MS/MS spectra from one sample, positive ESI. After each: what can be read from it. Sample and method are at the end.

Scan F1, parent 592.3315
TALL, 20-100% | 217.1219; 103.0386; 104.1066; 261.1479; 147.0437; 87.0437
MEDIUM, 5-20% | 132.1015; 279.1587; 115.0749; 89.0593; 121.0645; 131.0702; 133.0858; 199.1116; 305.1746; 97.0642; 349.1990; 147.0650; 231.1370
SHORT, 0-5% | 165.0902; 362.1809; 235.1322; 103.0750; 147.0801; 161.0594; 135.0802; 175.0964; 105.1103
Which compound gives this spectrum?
Ion formula probably C28H50NO12+. The call may need more than this one scan. (p = 0.61). It comes off at 12.6 min.

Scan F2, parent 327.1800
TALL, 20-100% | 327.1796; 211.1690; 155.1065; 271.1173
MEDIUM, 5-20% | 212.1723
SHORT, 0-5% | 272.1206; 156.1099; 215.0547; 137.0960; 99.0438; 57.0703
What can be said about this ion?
Losses from the precursor: C4H8 to 271.1173. C17H27O6+; most likely C17H26O6 as [M+H]+. No structure assigned. This scan alone may not settle the call. (p = 0.79). It comes off at 12.2 min.

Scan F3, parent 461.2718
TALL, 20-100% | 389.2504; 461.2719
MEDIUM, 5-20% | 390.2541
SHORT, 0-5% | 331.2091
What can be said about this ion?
C21H42NaO9+; most likely C21H42O9 as [M+Na]+. No structure assigned. (p = 0.78). It comes off at 11.6 min.
Possible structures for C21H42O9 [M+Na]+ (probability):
24% CC(O)COC(C)COC(C)COC(C)COC(C)COC(C)COCCC(=O)O
11% CC(O)COC(C)COC(C)COC(C)COC(C)COC(C)COC(C)C(=O)O (in silico)
65% other

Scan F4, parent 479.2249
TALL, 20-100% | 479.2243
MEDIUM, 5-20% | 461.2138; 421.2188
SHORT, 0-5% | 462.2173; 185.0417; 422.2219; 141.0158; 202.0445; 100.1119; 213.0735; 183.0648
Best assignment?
Losses from the precursor: H2O to 461.2138. C23H36NaO9+; most likely C23H36O9 as [M+Na]+. No structure assigned. (p = 0.87). It comes off at 12.9 min.

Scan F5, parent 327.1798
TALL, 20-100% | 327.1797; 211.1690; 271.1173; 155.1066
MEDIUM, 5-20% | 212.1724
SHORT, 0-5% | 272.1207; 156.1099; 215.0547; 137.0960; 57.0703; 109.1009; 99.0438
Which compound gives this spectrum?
Losses from the precursor: C4H8 to 271.1173. Ion formula probably C17H27O6+. This ion alone may not settle the call. (p = 0.52). It comes off at 12.2 min.

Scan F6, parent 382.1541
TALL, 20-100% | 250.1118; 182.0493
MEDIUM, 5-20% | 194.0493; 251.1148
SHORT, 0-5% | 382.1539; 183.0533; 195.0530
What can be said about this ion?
Losses from the precursor: C5H8O4 to 250.1118. Likely CSc1nc(NCC=C(C)C)c2ncn(C3OC(CO)C(O)C3O)c2n1 (C16H23N5O4S, [M+H]+). Likely class: Purine nucleosides. (p = 0.75). It comes off at 11.6 min.
Possible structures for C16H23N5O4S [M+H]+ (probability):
75% CSc1nc(NCC=C(C)C)c2ncn(C3OC(CO)C(O)C3O)c2n1
25% other

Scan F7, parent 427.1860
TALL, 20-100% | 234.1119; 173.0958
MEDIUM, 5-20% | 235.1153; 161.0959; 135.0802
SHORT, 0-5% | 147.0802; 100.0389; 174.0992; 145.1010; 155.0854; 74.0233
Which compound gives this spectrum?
Likely CC(C)(c1ccc(OCC2CNC(=O)O2)cc1)c1ccc(OCC2CNC(=O)O2)cc1 (C23H26N2O6, [M+H]+). Likely class: Benzene and substituted derivatives. (p = 0.72). It comes off at 13.2 min.
Possible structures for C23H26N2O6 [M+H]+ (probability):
72% CC(C)(c1ccc(OCC2CNC(=O)O2)cc1)c1ccc(OCC2CNC(=O)O2)cc1
28% other

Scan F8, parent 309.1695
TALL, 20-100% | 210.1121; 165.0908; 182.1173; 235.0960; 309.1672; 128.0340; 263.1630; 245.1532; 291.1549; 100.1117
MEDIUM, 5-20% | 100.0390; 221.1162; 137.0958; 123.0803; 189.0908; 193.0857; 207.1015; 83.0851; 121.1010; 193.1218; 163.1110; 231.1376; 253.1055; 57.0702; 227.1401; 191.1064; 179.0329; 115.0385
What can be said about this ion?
Losses from the precursor: CH2O2 to 263.1630, CH2O2 + H2O to 245.1532, C6H10O4 to 163.1110. Ion formula probably C17H25O5+. (p = 0.69). It comes off at 13.1 min.

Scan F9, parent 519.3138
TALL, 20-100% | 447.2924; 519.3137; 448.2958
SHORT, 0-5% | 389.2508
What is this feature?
C24H48NaO10+; most likely C24H48O10 as [M+Na]+. No structure assigned. Likely class: Carboxylic acids and derivatives. (p = 0.85). It comes off at 13.1 min.
Possible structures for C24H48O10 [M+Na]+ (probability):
22% CC(O)COC(C)COC(C)COC(C)COC(C)COC(C)COC(C)COCCC(=O)O
4% CC(O)COC(C)COC(C)COC(C)COC(C)COC(C)COC(C)COC(C)C(=O)O (in silico)
3% CCCCCCCOCCOCCOCCOCCOCCOCCOCCOCCC(=O)O
3% CC(CO)OCC(C)OCC(C)OCC(C)OCC(C)OCC(C)OCC(C)OCCC(=O)O (in silico)
68% other

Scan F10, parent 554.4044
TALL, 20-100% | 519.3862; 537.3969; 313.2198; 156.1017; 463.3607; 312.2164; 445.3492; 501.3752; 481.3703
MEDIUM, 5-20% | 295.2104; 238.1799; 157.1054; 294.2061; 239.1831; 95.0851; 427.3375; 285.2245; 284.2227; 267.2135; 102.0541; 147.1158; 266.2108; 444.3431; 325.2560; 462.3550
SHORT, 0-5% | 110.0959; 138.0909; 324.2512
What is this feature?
Ion formula probably C31H56NO7+. This scan alone may not settle the call. It comes off at 12.6 min.

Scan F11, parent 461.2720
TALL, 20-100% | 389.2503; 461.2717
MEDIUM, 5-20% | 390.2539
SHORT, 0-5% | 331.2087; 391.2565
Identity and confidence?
C21H42NaO9+; most likely C21H42O9 as [M+Na]+. No structure assigned. (p = 0.78). It comes off at 11.7 min.
Possible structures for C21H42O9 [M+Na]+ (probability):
24% CC(O)COC(C)COC(C)COC(C)COC(C)COC(C)COCCC(=O)O
11% CC(O)COC(C)COC(C)COC(C)COC(C)COC(C)COC(C)C(=O)O (in silico)
65% other

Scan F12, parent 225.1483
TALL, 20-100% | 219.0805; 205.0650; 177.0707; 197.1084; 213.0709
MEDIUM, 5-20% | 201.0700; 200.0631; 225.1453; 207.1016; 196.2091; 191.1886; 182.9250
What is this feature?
Composition C13H21O3+; not identified further. This scan alone may not settle the call. It comes off at 11.9 min.

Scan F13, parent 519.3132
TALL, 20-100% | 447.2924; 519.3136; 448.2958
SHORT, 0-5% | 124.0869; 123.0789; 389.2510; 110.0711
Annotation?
C24H48NaO10+; most likely C24H48O10 as [M+Na]+. No structure assigned. Likely class: Carboxylic acids and derivatives. (p = 0.85). It comes off at 12.9 min.
Possible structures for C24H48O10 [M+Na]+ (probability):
22% CC(O)COC(C)COC(C)COC(C)COC(C)COC(C)COC(C)COCCC(=O)O
4% CC(O)COC(C)COC(C)COC(C)COC(C)COC(C)COC(C)COC(C)C(=O)O (in silico)
3% CCCCCCCOCCOCCOCCOCCOCCOCCOCCOCCC(=O)O
3% CC(CO)OCC(C)OCC(C)OCC(C)OCC(C)OCC(C)OCC(C)OCCC(=O)O (in silico)
68% other

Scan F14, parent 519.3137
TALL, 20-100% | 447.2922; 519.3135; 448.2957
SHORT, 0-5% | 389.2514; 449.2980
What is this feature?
C24H48NaO10+; most likely C24H48O10 as [M+Na]+. No structure assigned. Likely class: Carboxylic acids and derivatives. (p = 0.85). It comes off at 13.0 min.
Possible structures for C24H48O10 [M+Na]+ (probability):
22% CC(O)COC(C)COC(C)COC(C)COC(C)COC(C)COC(C)COCCC(=O)O
4% CC(O)COC(C)COC(C)COC(C)COC(C)COC(C)COC(C)COC(C)C(=O)O (in silico)
3% CCCCCCCOCCOCCOCCOCCOCCOCCOCCOCCC(=O)O
3% CC(CO)OCC(C)OCC(C)OCC(C)OCC(C)OCC(C)OCC(C)OCCC(=O)O (in silico)
68% other

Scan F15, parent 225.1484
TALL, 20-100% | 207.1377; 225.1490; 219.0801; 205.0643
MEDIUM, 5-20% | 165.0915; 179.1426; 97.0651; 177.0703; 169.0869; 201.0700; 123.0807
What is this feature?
Losses from the precursor: H2O to 207.1377, CH2O2 to 179.1426. C13H21O3+; most likely C13H20O3 as [M+H]+. No structure assigned. (p = 0.73). It comes off at 11.9 min.

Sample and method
Source: Ostreopsis
Mass spectrometer: LTQ Orbitrap Elite
Extract: PPL solid phase extraction at pH 8
Material: culture supernatant
Dataset: Non-targted LC-MS/MS of Ostreopsis exometabolome from culture PPL extracts and PLTX standard
Keywords: Ostreopsis, DOM, exometabolome
MassIVE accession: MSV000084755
